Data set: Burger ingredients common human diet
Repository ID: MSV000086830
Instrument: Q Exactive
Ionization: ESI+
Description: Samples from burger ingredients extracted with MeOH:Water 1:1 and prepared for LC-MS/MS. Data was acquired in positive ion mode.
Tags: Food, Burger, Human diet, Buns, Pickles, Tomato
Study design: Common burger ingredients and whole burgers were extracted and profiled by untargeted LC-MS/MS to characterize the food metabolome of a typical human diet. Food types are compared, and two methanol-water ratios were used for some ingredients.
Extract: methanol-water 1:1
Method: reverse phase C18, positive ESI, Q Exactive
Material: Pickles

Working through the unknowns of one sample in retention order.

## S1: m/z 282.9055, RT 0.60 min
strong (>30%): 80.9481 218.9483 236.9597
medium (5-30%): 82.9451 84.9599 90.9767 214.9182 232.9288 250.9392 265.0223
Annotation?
Likely inorganic or metal-containing ion. Confidence 0.80.

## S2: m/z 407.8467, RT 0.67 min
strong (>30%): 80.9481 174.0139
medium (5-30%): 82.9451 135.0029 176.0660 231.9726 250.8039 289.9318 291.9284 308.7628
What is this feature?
Likely inorganic or metal-containing ion. Confidence 0.80.

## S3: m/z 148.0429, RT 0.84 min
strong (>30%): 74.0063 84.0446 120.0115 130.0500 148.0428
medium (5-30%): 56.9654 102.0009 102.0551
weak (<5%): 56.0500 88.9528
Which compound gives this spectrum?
Ion formula probably C5H10NO2S+. Confidence 0.83.
Peaks: m/z 74.0063 C2H4NS+ (C3H6O2 lost); m/z 84.0446 C4H6NO+ (CH4OS lost); m/z 102.0009 C3H4NOS+ (C2H6O lost); m/z 102.0551 C4H8NO2+ (CH2S lost); m/z 120.0115 C3H6NO2S+ (C2H4 lost); m/z 148.0428 C5H10NO2S+ precursor

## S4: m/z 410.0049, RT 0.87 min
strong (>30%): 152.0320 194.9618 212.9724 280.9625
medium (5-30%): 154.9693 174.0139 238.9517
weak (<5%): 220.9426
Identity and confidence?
Likely inorganic or metal-containing ion. Confidence 0.65.

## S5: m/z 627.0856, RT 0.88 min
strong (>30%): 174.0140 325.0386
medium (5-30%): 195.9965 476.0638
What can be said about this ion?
Formula: undetermined. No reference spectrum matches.

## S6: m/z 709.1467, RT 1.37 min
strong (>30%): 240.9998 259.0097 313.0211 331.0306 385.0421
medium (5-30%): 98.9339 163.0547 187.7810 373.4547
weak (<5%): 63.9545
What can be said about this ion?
Losses from the precursor: C12H20O10 to 385.0421. Tentative formulas, best first: C28H37O17S2+, score 0.86. The first would be C28H36O17S2 as [M+H]+. Under C28H37O17S2+: main product ions: 385.0421 C16H17O7S2+, 313.0211 C13H13O5S2+, 240.9998 C10H9O3S2+, 163.0547 C13H7+. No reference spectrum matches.

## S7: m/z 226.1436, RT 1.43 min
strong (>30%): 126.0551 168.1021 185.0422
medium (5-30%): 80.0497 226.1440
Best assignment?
The ion is C12H20NO3+. Confidence 0.96.
Peaks: m/z 80.0497 C5H6N+; m/z 126.0551 C6H8NO2+; m/z 168.1021 C9H14NO2+ (C3H6O lost); m/z 226.1440 C12H20NO3+ precursor

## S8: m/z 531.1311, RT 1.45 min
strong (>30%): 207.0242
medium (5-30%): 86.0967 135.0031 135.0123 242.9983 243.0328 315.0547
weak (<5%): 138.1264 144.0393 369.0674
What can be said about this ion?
Losses from the precursor: C12H20O10 to 207.0242. Fragments with one fitting formula: 86.0967 C5H12N+. Formula: undetermined. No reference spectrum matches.

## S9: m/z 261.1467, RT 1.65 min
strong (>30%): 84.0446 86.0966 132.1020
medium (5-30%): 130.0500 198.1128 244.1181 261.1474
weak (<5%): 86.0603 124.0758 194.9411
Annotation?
[M+H]+ of C11H20N2O5; a weak lead is gamma-Glutamylleucine, CC(C)CC(NC(=O)CCC(N)C(=O)O)C(=O)O or something close to it. Confidence 0.66.
Structure candidates for C11H20N2O5 [M+H]+, most likely first: gamma-Glutamylleucine, CC(C)CC(NC(=O)CCC(N)C(=O)O)C(=O)O, p=0.38; gamma-Glu-Ile, CCC(C)C(NC(=O)CCC(N)C(=O)O)C(=O)O, p=0.11; 2-[[(4S)-4-amino-4-carboxybutanoyl]amino]hexanoic acid, CCCCC(NC(=O)CCC(N)C(=O)O)C(=O)O, p=0.03; none of these, p=0.48
Peaks: m/z 84.0446 C4H6NO+; m/z 86.0966 C5H12N+; m/z 124.0758 C7H10NO+; m/z 130.0500 C5H8NO3+; m/z 132.1020 C6H14NO2+; m/z 198.1128 C10H16NO3+ (CH5NO2 lost); m/z 244.1181 C11H18NO5+ (NH3 lost); m/z 261.1474 C11H21N2O5+ precursor

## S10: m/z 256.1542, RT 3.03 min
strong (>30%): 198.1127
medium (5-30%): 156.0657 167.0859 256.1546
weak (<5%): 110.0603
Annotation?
Tentative formulas, best first: C13H22NO4+, score 0.89. Under C13H22NO4+: peaks explained: 198.1127 C10H16NO3+, 167.0859 C13H11+, 156.0657 C7H10NO3+, 110.0603 C6H8NO+. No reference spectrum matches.

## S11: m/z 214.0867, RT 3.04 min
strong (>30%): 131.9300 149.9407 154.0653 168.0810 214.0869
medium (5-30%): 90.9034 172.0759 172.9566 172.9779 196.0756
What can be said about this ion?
The ion is C13H12NO2+. This scan alone may not settle the call. Confidence 0.98.
Peaks: m/z 154.0653 C11H8N+ (C2H4O2 lost); m/z 168.0810 C12H10N+ (CH2O2 lost); m/z 172.0759 C11H10NO+ (C2H2O lost); m/z 196.0756 C13H10NO+ (H2O lost); m/z 214.0869 C13H12NO2+ precursor

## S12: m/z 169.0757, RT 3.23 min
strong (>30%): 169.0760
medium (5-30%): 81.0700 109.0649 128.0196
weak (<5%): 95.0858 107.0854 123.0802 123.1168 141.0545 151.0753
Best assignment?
Formula: undetermined. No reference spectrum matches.

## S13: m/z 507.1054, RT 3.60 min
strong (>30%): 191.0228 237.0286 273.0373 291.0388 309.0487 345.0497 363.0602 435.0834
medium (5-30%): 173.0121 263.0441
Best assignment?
Formula: undetermined. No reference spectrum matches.

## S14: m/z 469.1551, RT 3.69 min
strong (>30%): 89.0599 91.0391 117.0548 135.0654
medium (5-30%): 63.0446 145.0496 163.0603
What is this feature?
Ion formula probably C18H29O14+. Confidence 0.83.
Peaks: m/z 63.0446 C2H7O2+; m/z 89.0599 C4H9O2+; m/z 91.0391 C3H7O3+; m/z 117.0548 C5H9O3+; m/z 135.0654 C5H11O4+; m/z 145.0496 C6H9O4+; m/z 163.0603 C6H11O5+

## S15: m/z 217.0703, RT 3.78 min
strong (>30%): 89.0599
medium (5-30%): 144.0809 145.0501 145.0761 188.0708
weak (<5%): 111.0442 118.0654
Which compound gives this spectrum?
Ion formula probably C9H13O6+. Another ion of the same compound would help confirm this. Confidence 0.63.
Peaks: m/z 89.0599 C4H9O2+; m/z 145.0501 C6H9O4+ (C3H4O2 lost)

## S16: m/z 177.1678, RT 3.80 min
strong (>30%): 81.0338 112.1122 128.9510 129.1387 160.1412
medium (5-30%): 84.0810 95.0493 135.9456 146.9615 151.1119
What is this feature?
Losses from the precursor: NH3 to 160.1412. Formula: undetermined. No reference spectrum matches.

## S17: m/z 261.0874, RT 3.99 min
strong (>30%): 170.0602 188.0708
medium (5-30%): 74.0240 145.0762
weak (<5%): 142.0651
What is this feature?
[M+H]+ of C13H12N2O4, probably O=C(O)C1Cc2c([nH]c3ccccc23)C(C(=O)O)N1. Confidence 0.73.
Structure candidates for C13H12N2O4 [M+H]+, most likely first: O=C(O)C1Cc2c([nH]c3ccccc23)C(C(=O)O)N1, p=0.73; none of these, p=0.27
Peaks: m/z 74.0240 C2H4NO2+; m/z 142.0651 C10H8N+; m/z 145.0762 C9H9N2+; m/z 170.0602 C11H8NO+ (C2H5NO3 lost); m/z 188.0708 C11H10NO2+ (C2H3NO2 lost)

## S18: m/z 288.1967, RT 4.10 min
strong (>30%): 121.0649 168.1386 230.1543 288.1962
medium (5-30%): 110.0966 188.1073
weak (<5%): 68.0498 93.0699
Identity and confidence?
Tentative formulas, best first: C18H26NO2+, score 0.60. The first would be C18H25NO2 as [M+H]+. Under C18H26NO2+: peaks explained: 230.1543 C15H20NO+, 188.1073 C12H14NO+, 168.1386 C10H18NO+, 121.0649 C8H9O+, 110.0966 C7H12N+, 93.0699 C7H9+, 68.0498 C4H6N+. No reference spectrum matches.

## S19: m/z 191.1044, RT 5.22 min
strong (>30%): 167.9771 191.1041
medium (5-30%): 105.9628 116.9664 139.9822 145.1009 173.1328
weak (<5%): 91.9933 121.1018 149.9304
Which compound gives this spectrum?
The ion is C10H16NaO2+. Another ion of the same compound would help confirm this. Much of the strong signal is not assigned to this ion.

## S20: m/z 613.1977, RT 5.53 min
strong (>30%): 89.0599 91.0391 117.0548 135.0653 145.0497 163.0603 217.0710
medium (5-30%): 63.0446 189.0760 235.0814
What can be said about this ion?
Ion formula probably C24H37O18+. Confidence 0.80.
Peaks: m/z 63.0446 C2H7O2+; m/z 89.0599 C4H9O2+; m/z 91.0391 C3H7O3+; m/z 117.0548 C5H9O3+; m/z 135.0653 C5H11O4+; m/z 145.0497 C6H9O4+; m/z 163.0603 C6H11O5+; m/z 189.0760 C8H13O5+; m/z 217.0710 C9H13O6+; m/z 235.0814 C9H15O7+

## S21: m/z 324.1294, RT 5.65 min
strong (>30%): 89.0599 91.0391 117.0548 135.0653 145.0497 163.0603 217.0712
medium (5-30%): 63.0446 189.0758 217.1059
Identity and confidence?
[M+NH4]+ of C12H18O9; best candidate, uncertain: CC(O)C(=O)OC(C)C(=O)OC(C)C(=O)OC(C)C(=O)O. Confidence 0.61.
Structure candidates for C12H18O9 [M+NH4]+, most likely first: CC(O)C(=O)OC(C)C(=O)OC(C)C(=O)OC(C)C(=O)O, p=0.61; CC(O)C(=O)OC(C)C(=O)OCCC(=O)OCCC(=O)O, p=0.05; CC(OC(=O)C(C)OC(C)C(=O)OC(C)C(=O)O)C(=O)O, p=0.05; none of these, p=0.29
Peaks: m/z 63.0446 C2H7O2+; m/z 89.0599 C4H9O2+; m/z 91.0391 C3H7O3+; m/z 117.0548 C5H9O3+; m/z 135.0653 C5H11O4+; m/z 145.0497 C6H9O4+; m/z 163.0603 C6H11O5+; m/z 189.0758 C8H13O5+; m/z 217.0712 C9H13O6+

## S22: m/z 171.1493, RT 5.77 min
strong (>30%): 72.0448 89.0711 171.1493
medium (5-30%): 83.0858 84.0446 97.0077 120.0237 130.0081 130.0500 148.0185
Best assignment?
C9H19N2O+; most likely C9H18N2O as [M+H]+. No structure assigned. Confidence 0.77.
Structure candidates for C9H18N2O [M+H]+, most likely first: 3-Cyclohexyl-1,1-dimethylurea, CN(C)C(=O)NC1CCCCC1, p=0.42; none of these, p=0.58
Peaks: m/z 72.0448 C3H6NO+ (C6H13N lost); m/z 83.0858 C6H11+ (C3H8N2O lost); m/z 84.0446 C4H6NO+ (C5H13N lost); m/z 89.0711 C3H9N2O+ (C6H10 lost); m/z 171.1493 C9H19N2O+ precursor

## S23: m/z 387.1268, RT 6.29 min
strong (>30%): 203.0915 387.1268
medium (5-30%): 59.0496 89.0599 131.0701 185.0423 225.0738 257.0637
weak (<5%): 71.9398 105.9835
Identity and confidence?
C15H24NaO10+; most likely C15H24O10 as [M+Na]+. No structure assigned. Confidence 0.73.
Structure candidates for C15H24O10 [M+Na]+, most likely first: CC(O)C(=O)OC(C)C(=O)OCCCOC(=O)C(C)OC(=O)C(C)O, p=0.26; CC(COC(=O)C(C)OC(=O)C(C)O)OC(=O)C(C)OC(=O)C(C)O (in silico), p=0.09; none of these, p=0.65
Peaks: m/z 59.0496 C3H7O+; m/z 89.0599 C4H9O2+; m/z 131.0701 C6H11O3+; m/z 185.0423 C6H10NaO5+; m/z 203.0915 C9H15O5+; m/z 225.0738 C9H14NaO5+; m/z 257.0637 C9H14NaO7+; m/z 387.1268 C15H24NaO10+ precursor

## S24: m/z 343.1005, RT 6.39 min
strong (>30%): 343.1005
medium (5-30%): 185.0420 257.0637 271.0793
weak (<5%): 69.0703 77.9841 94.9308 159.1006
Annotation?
Ion formula probably C13H20NaO9+. Confidence 0.72.
Structure candidates for C13H20O9 [M+Na]+, most likely first: CC(O)CC(=O)OC(C)C(=O)OC(C)C(=O)OC(C)C(=O)O, p=0.09; COC(C)C(=O)OC(C)C(=O)OC(C)C(=O)OC(C)C(=O)O, p=0.05; none of these, p=0.86
Peaks: m/z 69.0703 C5H9+; m/z 185.0420 C6H10NaO5+; m/z 257.0637 C9H14NaO7+ (C4H6O2 lost); m/z 271.0793 C10H16NaO7+ (C3H4O2 lost); m/z 343.1005 C13H20NaO9+ precursor

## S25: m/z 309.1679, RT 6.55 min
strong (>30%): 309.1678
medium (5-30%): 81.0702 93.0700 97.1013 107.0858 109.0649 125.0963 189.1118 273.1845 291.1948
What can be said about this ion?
Ion formula probably C15H26NaO5+. Another ion of the same compound would help confirm this. Confidence 0.79.
Peaks: m/z 81.0702 C6H9+; m/z 93.0700 C7H9+; m/z 97.1013 C7H13+; m/z 107.0858 C8H11+; m/z 109.0649 C7H9O+; m/z 125.0963 C8H13O+; m/z 189.1118 C9H17O4+; m/z 309.1678 C15H26NaO5+ precursor

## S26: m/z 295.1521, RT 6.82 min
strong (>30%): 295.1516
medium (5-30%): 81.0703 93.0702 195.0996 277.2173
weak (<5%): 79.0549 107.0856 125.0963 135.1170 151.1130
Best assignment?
Ion formula probably C14H24NaO5+. Another ion of the same compound would help confirm this. Confidence 0.72.
Peaks: m/z 79.0549 C6H7+; m/z 81.0703 C6H9+; m/z 93.0702 C7H9+; m/z 107.0856 C8H11+; m/z 125.0963 C8H13O+; m/z 135.1170 C10H15+; m/z 195.0996 C9H16NaO3+; m/z 295.1516 C14H24NaO5+ precursor

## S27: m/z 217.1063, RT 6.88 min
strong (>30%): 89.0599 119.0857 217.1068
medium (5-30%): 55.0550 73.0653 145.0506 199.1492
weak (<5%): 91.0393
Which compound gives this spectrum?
Fragments with one fitting formula: 145.0506 C7H5N4+, 119.0857 C9H11+, 89.0599 C4H9O2+, 73.0653 C4H9O+. Commonly read as 89.0599 (polyethylene glycol unit), though other structures fit. Formula: undetermined. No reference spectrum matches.

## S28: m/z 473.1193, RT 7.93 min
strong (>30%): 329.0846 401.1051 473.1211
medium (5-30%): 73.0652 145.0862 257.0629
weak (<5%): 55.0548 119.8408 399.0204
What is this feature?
Fragments with one fitting formula: 145.0862 C7H13O3+, 73.0652 C4H9O+. Formula: undetermined. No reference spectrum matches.

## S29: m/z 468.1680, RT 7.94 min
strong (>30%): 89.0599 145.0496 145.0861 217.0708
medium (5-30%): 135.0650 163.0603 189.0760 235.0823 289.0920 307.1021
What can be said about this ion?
Fragments with one fitting formula: 163.0603 C6H11O5+, 145.0861 C7H13O3+, 145.0496 C6H9O4+, 89.0599 C4H9O2+. Commonly read as 163.0603 (hexose oxonium), 89.0599 (polyethylene glycol unit), though other structures fit. Formula: undetermined. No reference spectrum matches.

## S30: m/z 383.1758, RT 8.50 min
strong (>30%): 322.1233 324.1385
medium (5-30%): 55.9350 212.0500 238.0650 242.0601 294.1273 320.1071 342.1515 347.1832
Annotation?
Reads as iron adduct ion (FeC18H33NO4+). Confidence 0.68.

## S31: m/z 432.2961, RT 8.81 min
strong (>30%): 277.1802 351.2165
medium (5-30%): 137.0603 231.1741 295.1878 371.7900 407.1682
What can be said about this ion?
Fragments with one fitting formula: 137.0603 C8H9O2+. Tentative formulas, best first: C22H42NO7+, score 0.39. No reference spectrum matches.

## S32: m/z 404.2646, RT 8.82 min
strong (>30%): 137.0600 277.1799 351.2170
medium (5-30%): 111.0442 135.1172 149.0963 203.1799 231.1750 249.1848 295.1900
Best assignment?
Ion formula probably C20H38NO7+. Another ion of the same compound would help confirm this. Confidence 0.72.
Peaks: m/z 111.0442 C6H7O2+; m/z 135.1172 C10H15+; m/z 137.0600 C8H9O2+; m/z 149.0963 C10H13O+; m/z 203.1799 C15H23+; m/z 277.1799 C17H25O3+; m/z 295.1900 C17H27O4+; m/z 351.2170 C20H31O5+ (2 H2O + NH3 lost)

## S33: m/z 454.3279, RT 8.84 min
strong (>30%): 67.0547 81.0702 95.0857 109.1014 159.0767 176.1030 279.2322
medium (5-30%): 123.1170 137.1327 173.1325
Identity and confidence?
Ion formula probably C24H44N3O5+. Confidence 0.55.
Peaks: m/z 67.0547 C5H7+; m/z 81.0702 C6H9+; m/z 95.0857 C7H11+; m/z 109.1014 C8H13+; m/z 123.1170 C9H15+; m/z 137.1327 C10H17+; m/z 159.0767 C6H11N2O3+; m/z 173.1325 C13H17+; m/z 176.1030 C6H14N3O3+; m/z 279.2322 C18H31O2+

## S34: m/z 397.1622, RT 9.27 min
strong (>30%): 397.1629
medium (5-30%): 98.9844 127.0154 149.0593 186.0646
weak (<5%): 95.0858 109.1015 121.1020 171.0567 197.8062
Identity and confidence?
C21H26NaO6+; most likely C21H26O6 as [M+Na]+. No structure assigned. This scan alone may not settle the call. Confidence 0.87.
Peaks: m/z 95.0858 C7H11+; m/z 109.1015 C8H13+; m/z 121.1020 C9H13+; m/z 127.0154 C7H4NaO+; m/z 149.0593 C9H9O2+; m/z 186.0646 C10H11NaO2+•; m/z 397.1629 C21H26NaO6+ precursor
